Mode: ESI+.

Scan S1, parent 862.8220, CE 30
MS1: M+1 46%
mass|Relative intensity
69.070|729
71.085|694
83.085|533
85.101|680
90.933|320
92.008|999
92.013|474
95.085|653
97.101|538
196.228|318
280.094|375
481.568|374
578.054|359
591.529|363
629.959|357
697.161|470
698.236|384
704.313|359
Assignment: Best ion formula, uncertain: C55H108NO5+. RT = 27.2 min

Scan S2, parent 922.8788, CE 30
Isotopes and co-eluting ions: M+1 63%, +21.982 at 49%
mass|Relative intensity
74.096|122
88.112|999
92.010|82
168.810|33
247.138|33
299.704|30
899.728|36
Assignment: Best ion formula, uncertain: C58H116NO6+. Confidence 0.83. RT = 27.2 min

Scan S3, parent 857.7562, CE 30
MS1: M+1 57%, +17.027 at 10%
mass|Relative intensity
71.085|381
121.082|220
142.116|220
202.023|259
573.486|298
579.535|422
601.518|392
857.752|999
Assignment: Best ion formula, uncertain: C53H102NaO6+. RT = 27.2 min.
Peak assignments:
- m/z 857.752 C53H102NaO6+ precursor
- m/z 579.535 C37H71O4+
- m/z 573.486 C35H66NaO4+
- m/z 71.085 C5H11+

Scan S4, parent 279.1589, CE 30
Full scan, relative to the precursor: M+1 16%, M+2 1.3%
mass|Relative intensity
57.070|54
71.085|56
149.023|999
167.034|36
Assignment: Tentatively MEHP, CCCCC(CC)COC(=O)c1ccccc1C(=O)O (C16H22O4, [M+H]+). Confidence 0.66. RT = 27.2 min.
Chance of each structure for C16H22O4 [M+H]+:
- MEHP, CCCCC(CC)COC(=O)c1ccccc1C(=O)O 0.66
- Octyl hydrogen phthalate, CCCCCCCCOC(=O)c1ccccc1C(=O)O 0.04
- something else 0.30
Peak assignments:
- m/z 149.023 C8H5O3+
- m/z 71.085 C5H11+
- m/z 57.070 C4H9+

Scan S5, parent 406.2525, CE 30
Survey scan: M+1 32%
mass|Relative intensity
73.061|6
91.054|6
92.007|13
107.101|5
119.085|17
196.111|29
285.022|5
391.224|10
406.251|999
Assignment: Tentatively diAMS, CC(C)(c1ccccc1)c1ccc(Nc2ccc(C(C)(C)c3ccccc3)cc2)cc1 (C30H31N, [M+H]+). Confidence 0.68. RT = 27.2 min.
Chance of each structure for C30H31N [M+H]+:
- diAMS, CC(C)(c1ccccc1)c1ccc(Nc2ccc(C(C)(C)c3ccccc3)cc2)cc1 0.68
- something else 0.32
Peak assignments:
- m/z 406.251 C30H32N+ precursor
- m/z 196.111 C14H14N+
- m/z 119.085 C9H11+
- m/z 91.054 C7H7+

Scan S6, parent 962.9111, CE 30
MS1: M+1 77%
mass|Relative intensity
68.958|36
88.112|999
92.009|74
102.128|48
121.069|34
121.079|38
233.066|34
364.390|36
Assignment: Ion formula C61H120NO6+; adduct and structure open. A better scan would help confirm this. Confidence 0.93. RT = 27.2 min

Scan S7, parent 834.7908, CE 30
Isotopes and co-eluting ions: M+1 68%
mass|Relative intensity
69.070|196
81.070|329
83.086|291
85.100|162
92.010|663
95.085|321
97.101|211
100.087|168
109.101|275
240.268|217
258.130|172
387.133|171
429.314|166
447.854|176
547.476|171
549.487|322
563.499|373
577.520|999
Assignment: Best ion formula, uncertain: C53H104NO5+. Confidence 0.86. RT = 27.2 min.
Peak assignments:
- m/z 577.520 C37H69O4+
- m/z 549.487 C35H65O4+
- m/z 240.268 C16H34N+
- m/z 109.101 C8H13+
- m/z 97.101 C7H13+
- m/z 95.085 C7H11+
- m/z 85.100 C6H13+
- m/z 83.086 C6H11+
- m/z 81.070 C6H9+
- m/z 69.070 C5H9+

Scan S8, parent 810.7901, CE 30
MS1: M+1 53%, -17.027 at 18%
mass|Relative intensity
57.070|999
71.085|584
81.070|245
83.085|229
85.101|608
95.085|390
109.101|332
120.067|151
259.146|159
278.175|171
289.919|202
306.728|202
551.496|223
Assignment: Best ion formula, uncertain: C51H104NO5+. RT = 27.2 min.
Peak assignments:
- m/z 109.101 C8H13+
- m/z 95.085 C7H11+
- m/z 85.101 C6H13+
- m/z 83.085 C6H11+
- m/z 81.070 C6H9+
- m/z 71.085 C5H11+
- m/z 57.070 C4H9+

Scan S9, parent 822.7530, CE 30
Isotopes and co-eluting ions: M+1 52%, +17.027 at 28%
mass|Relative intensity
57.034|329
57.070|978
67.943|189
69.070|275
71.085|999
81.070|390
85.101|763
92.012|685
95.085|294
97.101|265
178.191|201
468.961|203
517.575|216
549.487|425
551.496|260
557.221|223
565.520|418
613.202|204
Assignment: Best ion formula, uncertain: C51H100NO6+. RT = 27.3 min.
Peak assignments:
- m/z 549.487 C35H65O4+
- m/z 97.101 C7H13+
- m/z 95.085 C7H11+
- m/z 85.101 C6H13+
- m/z 81.070 C6H9+
- m/z 71.085 C5H11+
- m/z 69.070 C5H9+
- m/z 57.070 C4H9+
- m/z 57.034 C3H5O+

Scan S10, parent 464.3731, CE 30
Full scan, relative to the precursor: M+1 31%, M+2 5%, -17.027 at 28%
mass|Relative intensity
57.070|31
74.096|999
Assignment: Best ion formula, uncertain: C28H50NO4+. Confidence 0.78. RT = 27.3 min.
Peak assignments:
- m/z 74.096 C4H12N+

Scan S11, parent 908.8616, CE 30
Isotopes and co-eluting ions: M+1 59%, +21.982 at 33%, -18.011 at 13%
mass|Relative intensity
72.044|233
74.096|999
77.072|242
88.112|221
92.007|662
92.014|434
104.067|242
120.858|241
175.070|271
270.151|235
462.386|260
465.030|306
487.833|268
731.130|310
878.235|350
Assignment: Best ion formula, uncertain: C57H114NO6+. RT = 27.3 min

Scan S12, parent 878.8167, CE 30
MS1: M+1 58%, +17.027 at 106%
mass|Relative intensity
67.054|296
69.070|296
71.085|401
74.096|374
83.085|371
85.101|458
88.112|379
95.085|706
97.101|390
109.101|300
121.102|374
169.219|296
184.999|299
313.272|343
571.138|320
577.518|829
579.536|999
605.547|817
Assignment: Ion formula C55H108NO6+; adduct and structure open. Confidence 1.00. RT = 27.3 min.
Peak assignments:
- m/z 577.518 C37H69O4+
- m/z 121.102 C9H13+
- m/z 109.101 C8H13+
- m/z 97.101 C7H13+
- m/z 95.085 C7H11+
- m/z 85.101 C6H13+
- m/z 83.085 C6H11+
- m/z 71.085 C5H11+
- m/z 69.070 C5H9+
- m/z 67.054 C5H7+

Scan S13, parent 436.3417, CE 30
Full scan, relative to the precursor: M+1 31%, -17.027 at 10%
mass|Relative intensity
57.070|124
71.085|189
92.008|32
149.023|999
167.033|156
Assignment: Likely formula C26H42O4 ([M+NH4]+, ion C26H46NO4+). Confidence 0.93. RT = 27.3 min.
Chance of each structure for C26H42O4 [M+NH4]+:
- Dinonyl phthalate, CCCCCCCCCOC(=O)c1ccccc1C(=O)OCCCCCCCCC 0.11
- Octyl decyl phthalate, CCCCCCCCCCOC(=O)c1ccccc1C(=O)OCCCCCCCC 0.05
- 1-O-heptyl 2-O-undecyl benzene-1,2-dicarboxylate, CCCCCCCCCCCOC(=O)c1ccccc1C(=O)OCCCCCCC 0.04
- bis(2-ethylheptyl) benzene-1,2-dicarboxylate, CCCCCC(CC)COC(=O)c1ccccc1C(=O)OCC(CC)CCCCC 0.03
- something else 0.77
Peak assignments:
- m/z 167.033 C8H7O4+
- m/z 149.023 C8H5O3+
- m/z 71.085 C5H11+
- m/z 57.070 C4H9+

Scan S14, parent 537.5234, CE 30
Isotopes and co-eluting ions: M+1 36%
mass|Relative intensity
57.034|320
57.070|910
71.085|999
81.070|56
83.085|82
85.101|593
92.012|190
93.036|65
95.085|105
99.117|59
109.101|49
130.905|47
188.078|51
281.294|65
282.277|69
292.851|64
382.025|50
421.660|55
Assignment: Best ion formula, uncertain: C35H69O3+. Confidence 0.60. RT = 27.3 min.
Peak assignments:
- m/z 109.101 C8H13+
- m/z 99.117 C7H15+
- m/z 95.085 C7H11+
- m/z 85.101 C6H13+
- m/z 83.085 C6H11+
- m/z 81.070 C6H9+
- m/z 71.085 C5H11+
- m/z 57.070 C4H9+
- m/z 57.034 C3H5O+

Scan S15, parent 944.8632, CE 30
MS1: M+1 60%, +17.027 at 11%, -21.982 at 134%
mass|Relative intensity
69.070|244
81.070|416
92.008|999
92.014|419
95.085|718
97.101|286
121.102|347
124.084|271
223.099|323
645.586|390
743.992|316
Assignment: Best ion formula, uncertain: C60H114NO6+. RT = 27.3 min

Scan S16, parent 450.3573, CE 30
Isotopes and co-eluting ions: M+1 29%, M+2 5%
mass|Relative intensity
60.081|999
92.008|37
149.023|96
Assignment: Ion formula C27H48NO4+; adduct and structure open. A better scan would help confirm this. Confidence 0.95. RT = 27.3 min.
Peak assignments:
- m/z 149.023 C8H5O3+
- m/z 60.081 C3H10N+

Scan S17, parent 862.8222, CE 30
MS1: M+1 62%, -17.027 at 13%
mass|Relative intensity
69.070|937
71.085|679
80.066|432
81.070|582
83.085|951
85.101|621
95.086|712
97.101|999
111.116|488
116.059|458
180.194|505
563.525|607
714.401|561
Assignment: Best ion formula, uncertain: C55H108NO5+. A better scan would help confirm this. Confidence 0.88. RT = 27.3 min.
Peak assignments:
- m/z 111.116 C8H15+
- m/z 97.101 C7H13+
- m/z 95.086 C7H11+
- m/z 85.101 C6H13+
- m/z 83.085 C6H11+
- m/z 81.070 C6H9+
- m/z 71.085 C5H11+
- m/z 69.070 C5H9+

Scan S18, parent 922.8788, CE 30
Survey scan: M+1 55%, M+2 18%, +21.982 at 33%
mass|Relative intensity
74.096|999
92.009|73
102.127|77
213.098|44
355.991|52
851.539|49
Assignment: Fragments with one fitting formula: 102.127 C6H16N+, 74.096 C4H12N+. No confident formula. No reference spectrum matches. RT = 27.3 min

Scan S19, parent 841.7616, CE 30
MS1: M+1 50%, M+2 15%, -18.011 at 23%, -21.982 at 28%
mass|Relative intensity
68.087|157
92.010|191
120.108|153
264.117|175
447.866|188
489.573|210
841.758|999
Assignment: Ion formula C53H102NaO5+; adduct and structure open. Another ion of the same compound would help confirm this. RT = 27.3 min

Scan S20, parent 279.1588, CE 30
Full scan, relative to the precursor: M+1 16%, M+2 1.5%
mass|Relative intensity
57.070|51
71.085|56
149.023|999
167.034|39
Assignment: Tentatively MEHP, CCCCC(CC)COC(=O)c1ccccc1C(=O)O (C16H22O4, [M+H]+). Confidence 0.67. RT = 27.3 min.
Chance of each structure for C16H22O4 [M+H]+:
- MEHP, CCCCC(CC)COC(=O)c1ccccc1C(=O)O 0.67
- Octyl hydrogen phthalate, CCCCCCCCOC(=O)c1ccccc1C(=O)O 0.04
- something else 0.29
Peak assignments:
- m/z 149.023 C8H5O3+
- m/z 71.085 C5H11+
- m/z 57.070 C4H9+

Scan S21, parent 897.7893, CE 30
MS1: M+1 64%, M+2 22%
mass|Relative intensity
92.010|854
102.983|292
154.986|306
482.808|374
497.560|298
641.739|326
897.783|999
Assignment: Ion formula C56H106NaO6+; adduct and structure open. Another ion of the same compound would help confirm this. RT = 27.4 min

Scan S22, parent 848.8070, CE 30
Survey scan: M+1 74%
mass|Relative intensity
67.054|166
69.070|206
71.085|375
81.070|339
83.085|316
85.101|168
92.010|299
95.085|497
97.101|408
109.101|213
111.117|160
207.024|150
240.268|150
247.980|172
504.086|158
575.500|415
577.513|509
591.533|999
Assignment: Fragments with one fitting formula: 111.117 C8H15+, 109.101 C8H13+, 97.101 C7H13+, 95.085 C7H11+, 85.101 C6H13+, 83.085 C6H11+, 81.070 C6H9+, 71.085 C5H11+, 69.070 C5H9+, 67.054 C5H7+. No confident formula. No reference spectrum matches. RT = 27.4 min

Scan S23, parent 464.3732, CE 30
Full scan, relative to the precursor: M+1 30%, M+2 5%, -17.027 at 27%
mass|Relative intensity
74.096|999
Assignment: Best ion formula, uncertain: C28H50NO4+. Confidence 0.78. RT = 27.4 min.
Peak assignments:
- m/z 74.096 C4H12N+

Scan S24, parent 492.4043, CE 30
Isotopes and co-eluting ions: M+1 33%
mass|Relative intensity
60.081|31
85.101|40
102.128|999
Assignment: Best ion formula, uncertain: C30H54NO4+. Confidence 0.81. RT = 27.4 min.
Peak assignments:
- m/z 85.101 C6H13+

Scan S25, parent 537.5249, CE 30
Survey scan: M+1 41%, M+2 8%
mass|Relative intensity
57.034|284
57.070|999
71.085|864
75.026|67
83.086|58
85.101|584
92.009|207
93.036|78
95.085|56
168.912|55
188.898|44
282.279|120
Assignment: Fragments with one fitting formula: 95.085 C7H11+, 85.101 C6H13+, 83.086 C6H11+, 71.085 C5H11+, 57.070 C4H9+, 57.034 C3H5O+. Formula candidates: C35H69O3+, score 0.49. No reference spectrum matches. RT = 27.4 min

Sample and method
Organism: Mus musculus
Acquired on: Thermo Q Exactive Orbitrap
Sample metadata: strain: 3T3-L1; genotype: wild type; time: 96 h; material: differentiated adipocytes (cultured cells); dose: 100 uM; treatment: branched-chain fatty acid mix (iso-FA 16:0, iso-FA 17:0, anteiso-FA 17:0)
Study: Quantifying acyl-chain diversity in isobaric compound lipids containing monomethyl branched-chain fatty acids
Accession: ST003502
